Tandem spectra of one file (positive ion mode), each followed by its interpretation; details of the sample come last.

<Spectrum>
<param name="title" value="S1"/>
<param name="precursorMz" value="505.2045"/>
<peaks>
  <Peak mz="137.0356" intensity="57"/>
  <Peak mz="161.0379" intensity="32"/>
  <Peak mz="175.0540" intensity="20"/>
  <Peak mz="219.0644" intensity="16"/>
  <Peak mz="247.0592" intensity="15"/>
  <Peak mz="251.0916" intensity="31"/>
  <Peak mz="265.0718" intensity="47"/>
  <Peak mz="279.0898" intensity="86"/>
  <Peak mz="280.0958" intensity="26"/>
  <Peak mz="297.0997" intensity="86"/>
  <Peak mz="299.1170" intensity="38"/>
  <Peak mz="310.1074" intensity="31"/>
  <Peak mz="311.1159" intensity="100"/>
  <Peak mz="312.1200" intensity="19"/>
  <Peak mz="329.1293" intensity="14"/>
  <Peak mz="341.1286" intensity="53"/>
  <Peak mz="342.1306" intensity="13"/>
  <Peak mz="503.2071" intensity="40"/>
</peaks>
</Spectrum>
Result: Reads as metal adduct ion. Retention time: 168 s.

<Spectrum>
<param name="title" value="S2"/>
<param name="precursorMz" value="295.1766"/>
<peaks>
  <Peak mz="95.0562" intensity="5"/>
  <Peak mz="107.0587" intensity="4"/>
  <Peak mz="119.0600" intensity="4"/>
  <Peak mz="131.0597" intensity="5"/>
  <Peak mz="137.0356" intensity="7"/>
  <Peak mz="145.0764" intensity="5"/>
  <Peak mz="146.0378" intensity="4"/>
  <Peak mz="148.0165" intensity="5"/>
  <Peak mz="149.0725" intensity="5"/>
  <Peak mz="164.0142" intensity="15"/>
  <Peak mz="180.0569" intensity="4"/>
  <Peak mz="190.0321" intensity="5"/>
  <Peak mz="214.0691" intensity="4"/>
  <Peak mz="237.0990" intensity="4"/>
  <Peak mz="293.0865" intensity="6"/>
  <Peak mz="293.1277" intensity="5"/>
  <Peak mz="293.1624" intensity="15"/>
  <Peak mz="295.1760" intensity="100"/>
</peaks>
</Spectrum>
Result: Small ions: 145.0764 C9H9N2+, 119.0600 C7H7N2+. No formula scored well. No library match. Retention time: 179 s.

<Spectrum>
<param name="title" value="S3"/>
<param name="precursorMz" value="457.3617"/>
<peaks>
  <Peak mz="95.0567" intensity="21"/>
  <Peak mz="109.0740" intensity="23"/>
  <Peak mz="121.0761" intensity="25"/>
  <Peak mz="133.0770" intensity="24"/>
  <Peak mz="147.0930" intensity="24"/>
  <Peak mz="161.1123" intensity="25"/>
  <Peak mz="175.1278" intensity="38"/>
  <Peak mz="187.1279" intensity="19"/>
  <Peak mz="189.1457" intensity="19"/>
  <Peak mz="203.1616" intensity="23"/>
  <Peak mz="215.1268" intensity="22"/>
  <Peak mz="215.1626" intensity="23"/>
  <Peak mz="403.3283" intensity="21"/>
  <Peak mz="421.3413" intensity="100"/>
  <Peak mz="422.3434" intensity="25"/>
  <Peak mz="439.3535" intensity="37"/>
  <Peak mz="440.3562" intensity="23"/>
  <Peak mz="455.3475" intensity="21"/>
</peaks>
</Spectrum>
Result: Losses from the precursor: 3 H2O to 403.3283. Small ions: 121.0761 C7H9N2+. No formula scored well. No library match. Retention time: 365 s.

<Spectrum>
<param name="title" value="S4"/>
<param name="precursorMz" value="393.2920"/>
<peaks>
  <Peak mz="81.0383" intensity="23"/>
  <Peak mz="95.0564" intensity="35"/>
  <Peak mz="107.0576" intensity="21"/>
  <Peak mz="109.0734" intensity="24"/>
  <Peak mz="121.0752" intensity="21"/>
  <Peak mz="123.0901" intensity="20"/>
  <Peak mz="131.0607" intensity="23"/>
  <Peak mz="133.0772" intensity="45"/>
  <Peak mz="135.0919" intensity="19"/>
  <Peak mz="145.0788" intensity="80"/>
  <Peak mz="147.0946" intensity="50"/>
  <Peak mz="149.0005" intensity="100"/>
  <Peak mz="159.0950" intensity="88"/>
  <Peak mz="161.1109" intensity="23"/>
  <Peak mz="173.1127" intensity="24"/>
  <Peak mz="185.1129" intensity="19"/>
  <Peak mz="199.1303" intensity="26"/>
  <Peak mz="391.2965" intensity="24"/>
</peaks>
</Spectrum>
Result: Small ions: 135.0919 C8H11N2+, 131.0607 C8H7N2+. No formula scored well. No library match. Retention time: 407 s.

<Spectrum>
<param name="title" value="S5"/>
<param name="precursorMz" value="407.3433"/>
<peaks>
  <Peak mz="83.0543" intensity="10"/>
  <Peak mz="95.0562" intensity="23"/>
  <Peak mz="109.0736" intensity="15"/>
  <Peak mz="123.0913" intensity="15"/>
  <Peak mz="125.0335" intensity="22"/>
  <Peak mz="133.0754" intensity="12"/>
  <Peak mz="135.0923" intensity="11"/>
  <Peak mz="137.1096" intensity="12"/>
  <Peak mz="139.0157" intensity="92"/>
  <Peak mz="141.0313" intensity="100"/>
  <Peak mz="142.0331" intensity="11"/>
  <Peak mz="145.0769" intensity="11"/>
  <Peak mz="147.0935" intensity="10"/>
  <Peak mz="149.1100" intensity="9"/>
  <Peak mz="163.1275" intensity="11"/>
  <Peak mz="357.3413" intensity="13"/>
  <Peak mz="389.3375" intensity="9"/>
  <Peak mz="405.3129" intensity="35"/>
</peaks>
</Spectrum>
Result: Small ions: 123.0913 C7H11N2+. No formula scored well. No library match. Retention time: 423 s.

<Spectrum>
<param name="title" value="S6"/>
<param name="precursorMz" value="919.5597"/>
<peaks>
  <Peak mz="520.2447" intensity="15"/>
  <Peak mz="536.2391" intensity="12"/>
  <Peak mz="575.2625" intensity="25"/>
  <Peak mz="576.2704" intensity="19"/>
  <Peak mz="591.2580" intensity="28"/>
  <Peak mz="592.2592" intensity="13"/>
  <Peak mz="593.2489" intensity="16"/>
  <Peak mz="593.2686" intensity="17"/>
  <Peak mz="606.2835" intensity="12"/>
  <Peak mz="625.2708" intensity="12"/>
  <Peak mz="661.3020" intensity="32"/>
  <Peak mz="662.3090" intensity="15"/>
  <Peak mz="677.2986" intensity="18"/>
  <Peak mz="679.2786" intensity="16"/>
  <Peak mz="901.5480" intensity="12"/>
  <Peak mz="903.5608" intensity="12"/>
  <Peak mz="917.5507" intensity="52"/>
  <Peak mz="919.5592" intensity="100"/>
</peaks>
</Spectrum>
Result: Losses from the precursor: H2O to 901.5480. No formula scored well. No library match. Retention time: 455 s.

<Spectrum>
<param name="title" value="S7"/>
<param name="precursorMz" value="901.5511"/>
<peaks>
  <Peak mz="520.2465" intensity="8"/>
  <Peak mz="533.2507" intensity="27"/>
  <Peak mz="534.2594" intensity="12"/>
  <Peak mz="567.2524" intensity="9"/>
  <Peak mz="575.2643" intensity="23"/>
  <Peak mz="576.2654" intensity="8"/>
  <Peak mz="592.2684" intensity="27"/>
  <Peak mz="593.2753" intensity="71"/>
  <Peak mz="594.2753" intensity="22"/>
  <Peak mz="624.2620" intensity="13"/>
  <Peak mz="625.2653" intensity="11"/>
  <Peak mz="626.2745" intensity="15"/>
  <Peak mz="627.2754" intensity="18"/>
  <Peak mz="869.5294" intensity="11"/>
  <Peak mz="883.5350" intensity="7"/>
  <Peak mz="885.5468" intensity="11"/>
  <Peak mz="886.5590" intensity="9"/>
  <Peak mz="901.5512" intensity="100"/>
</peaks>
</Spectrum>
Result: Best ion formula, uncertain: C55H73N4O7+. This spectrum alone may not be enough to confirm it. Retention time: 476 s.
Fragment ions: 901.5512: C55H73N4O7+ (precursor); 883.5350: C55H71N4O6+ (loss of H2O); 627.2754: C41H39O6+; 626.2745: C35H38N4O7+•; 625.2653: C35H37N4O7+; 594.2753: C41H38O4+•; 593.2753: C35H37N4O5+; 592.2684: C37H38NO6+; 575.2643: C35H35N4O4+; 567.2524: C39H35O4+; 534.2594: C30H36N3O6+; 533.2507: C30H35N3O6+•
Chance of each structure for C55H72N4O7 [M+H]+: C=Cc1c(C)c2cc3nc(c4c5[nH]c(cc6nc(cc1[nH]2)C(C=O)=C6CC)c(C)c5C(=O)C4(O)C(=O)OC)C(CCC(=O)OCC=C(C)CCCC(C)CCCC(C)CCCC(C)C)C3C (28%); something else (72%)

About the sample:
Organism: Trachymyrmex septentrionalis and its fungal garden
Instrument: impact HD
Study design: Extracts of Trachymyrmex septentrionalis fungus gardens were collected on sampling trips in New Jersey (2017) and North Carolina (2019) and profiled by LC-MS/MS. The design is observational, comparing sampling region and garden chamber, with blanks, QC and standards included.
Extract: dichloromethane:methanol 2:1
Latitude and longitude as deposited: 35.86 N, 78.76 W
Material: fungus garden
Title: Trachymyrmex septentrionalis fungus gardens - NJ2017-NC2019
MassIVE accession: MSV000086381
